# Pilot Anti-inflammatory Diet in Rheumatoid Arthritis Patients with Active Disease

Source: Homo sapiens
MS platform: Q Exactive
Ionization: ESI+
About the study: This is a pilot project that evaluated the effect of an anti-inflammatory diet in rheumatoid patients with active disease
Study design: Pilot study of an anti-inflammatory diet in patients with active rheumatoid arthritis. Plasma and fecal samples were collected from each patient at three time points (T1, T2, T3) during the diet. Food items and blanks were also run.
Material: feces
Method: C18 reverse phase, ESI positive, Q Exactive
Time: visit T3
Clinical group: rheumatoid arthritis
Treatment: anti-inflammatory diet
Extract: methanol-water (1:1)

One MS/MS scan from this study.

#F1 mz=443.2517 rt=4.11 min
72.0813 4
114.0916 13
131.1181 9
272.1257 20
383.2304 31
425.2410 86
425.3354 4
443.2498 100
Tentative composition C23H36N2NaO5+.
Fragment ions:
72.0813 C4H10N+
114.0916 C6H12NO+
131.1181 C6H15N2O+
272.1257 C14H19NNaO3+
383.2304 C21H32N2NaO3+
425.2410 C23H34N2NaO4+
443.2498 C23H36N2NaO5+ (precursor)
